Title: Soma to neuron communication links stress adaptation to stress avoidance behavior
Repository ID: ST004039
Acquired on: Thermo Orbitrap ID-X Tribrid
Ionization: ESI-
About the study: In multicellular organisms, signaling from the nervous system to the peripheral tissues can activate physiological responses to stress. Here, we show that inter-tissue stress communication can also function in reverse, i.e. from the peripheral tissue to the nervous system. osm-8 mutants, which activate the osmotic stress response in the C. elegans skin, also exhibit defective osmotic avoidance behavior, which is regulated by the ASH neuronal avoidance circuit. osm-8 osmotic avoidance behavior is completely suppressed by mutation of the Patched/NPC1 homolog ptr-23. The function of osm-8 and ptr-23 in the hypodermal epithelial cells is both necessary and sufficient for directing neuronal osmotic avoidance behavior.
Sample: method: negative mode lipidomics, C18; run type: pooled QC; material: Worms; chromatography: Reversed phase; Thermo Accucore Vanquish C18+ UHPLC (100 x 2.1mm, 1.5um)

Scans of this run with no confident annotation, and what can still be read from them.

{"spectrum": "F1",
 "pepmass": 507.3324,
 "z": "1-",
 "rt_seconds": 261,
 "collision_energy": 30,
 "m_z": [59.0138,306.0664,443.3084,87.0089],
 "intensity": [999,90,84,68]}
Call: Best ion formula, uncertain: C29H47O7-. This scan alone may not settle the call.
Peak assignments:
- 87.0089 C3H3O3-
- 59.0138 C2H3O2-

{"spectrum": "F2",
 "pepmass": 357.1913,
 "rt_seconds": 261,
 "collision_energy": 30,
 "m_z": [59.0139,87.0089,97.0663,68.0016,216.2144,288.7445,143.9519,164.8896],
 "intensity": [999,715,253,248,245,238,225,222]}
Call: Composition C18H29O7-; not identified further. This scan alone may not settle the call. The spectrum may be mixed.
Peak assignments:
- 97.0663 C6H9O-
- 87.0089 C3H3O3-
- 59.0139 C2H3O2-

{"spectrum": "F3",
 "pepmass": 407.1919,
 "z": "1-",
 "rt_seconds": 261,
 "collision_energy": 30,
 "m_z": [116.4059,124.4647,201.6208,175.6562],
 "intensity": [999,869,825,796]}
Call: Best ion formula, uncertain: C18H31O10-. This scan alone may not settle the call. Much of the strong signal is not assigned to this ion.

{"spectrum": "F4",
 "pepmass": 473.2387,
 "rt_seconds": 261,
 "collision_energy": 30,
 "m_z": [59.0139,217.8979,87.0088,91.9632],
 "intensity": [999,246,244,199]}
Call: Best ion formula, uncertain: C23H37O10-. This ion alone may not settle the call. The spectrum may be mixed.
Peak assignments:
- 87.0088 C3H3O3-
- 59.0139 C2H3O2-

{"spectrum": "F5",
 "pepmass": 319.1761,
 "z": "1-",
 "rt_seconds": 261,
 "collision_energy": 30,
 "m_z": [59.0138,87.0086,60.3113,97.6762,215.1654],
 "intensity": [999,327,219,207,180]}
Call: Composition C15H27O7-; not identified further. The spectrum may be mixed.
Peak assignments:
- 215.1654 C12H23O3- loss of C3H4O4
- 87.0086 C3H3O3-
- 59.0138 C2H3O2-

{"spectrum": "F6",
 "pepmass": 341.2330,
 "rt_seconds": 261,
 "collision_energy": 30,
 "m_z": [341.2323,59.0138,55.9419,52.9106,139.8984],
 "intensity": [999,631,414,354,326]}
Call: Best ion formula, uncertain: C19H33O5-. The spectrum may be mixed.

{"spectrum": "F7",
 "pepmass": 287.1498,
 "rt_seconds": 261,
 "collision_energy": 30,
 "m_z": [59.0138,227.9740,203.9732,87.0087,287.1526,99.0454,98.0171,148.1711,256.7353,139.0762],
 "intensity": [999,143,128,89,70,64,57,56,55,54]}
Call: Best ion formula, uncertain: C14H23O6-. The spectrum may be mixed.
Peak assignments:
- 287.1526 C14H23O6- (precursor)
- 139.0762 C8H11O2- loss of C6H12O4
- 99.0454 C5H7O2- loss of C9H16O4
- 87.0087 C3H3O3-
- 59.0138 C2H3O2-

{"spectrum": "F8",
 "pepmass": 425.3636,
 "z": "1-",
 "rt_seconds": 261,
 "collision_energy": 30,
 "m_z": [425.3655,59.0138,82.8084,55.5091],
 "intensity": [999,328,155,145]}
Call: Composition C26H49O4-; not identified further. This scan alone may not settle the call. The spectrum may be mixed.
Peak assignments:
- 425.3655 C26H49O4- (precursor)
- 59.0138 C2H3O2-

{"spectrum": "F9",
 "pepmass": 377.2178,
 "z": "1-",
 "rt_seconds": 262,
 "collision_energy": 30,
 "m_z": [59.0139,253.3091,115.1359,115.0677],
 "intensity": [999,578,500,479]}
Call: Best ion formula, uncertain: C18H33O8-. This scan alone may not settle the call. Much of the strong signal is not assigned to this ion. The spectrum may be mixed.

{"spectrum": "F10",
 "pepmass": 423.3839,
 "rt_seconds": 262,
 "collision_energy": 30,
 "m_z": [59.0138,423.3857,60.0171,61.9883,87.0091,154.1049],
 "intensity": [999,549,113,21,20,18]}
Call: A weak lead: FA 27:1;O, C27H52O3, [M-H]-. The spectrum may be mixed.
Peak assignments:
- 423.3857 C27H51O3- (precursor)
- 59.0138 C2H3O2-

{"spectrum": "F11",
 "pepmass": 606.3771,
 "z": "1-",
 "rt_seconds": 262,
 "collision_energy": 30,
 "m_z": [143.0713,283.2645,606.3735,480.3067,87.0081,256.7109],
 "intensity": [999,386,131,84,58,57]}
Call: A weak lead: PE 25:1;O, C30H58NO9P, [M-H]-.
Peak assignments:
- 606.3735 C30H57NO9P- (precursor)
- 283.2645 C18H35O2-
- 143.0713 C7H11O3-
- 87.0081 C3H3O3-

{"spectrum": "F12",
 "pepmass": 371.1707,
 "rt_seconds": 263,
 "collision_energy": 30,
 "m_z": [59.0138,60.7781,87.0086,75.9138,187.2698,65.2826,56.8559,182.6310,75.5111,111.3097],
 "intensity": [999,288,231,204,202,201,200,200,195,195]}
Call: Composition C18H27O8-; not identified further. Much of the strong signal is not assigned to this ion. The spectrum may be mixed.

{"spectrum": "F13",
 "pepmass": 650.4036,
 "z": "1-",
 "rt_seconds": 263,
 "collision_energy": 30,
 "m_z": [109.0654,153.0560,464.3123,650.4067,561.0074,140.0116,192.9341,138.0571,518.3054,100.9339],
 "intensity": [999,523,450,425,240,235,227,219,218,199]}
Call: No annotation.

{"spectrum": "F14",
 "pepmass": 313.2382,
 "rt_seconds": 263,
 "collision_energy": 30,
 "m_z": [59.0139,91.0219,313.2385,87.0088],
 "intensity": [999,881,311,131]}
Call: Best ion formula, uncertain: C18H33O4-. The spectrum may be mixed.
Peak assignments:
- 313.2385 C18H33O4- (precursor)
- 87.0088 C3H3O3-
- 59.0139 C2H3O2-

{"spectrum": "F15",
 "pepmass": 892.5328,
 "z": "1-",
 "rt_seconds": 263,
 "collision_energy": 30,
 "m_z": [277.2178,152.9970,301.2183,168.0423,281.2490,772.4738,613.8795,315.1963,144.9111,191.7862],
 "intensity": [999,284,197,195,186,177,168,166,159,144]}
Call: Best ion formula, uncertain: C48H79NO12P-. Likely class: Glycerophospholipids.
Peak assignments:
- 315.1963 C20H27O3-
- 301.2183 C20H29O2-
- 281.2490 C18H33O2-
- 277.2178 C18H29O2-
- 168.0423 C4H11NO4P-
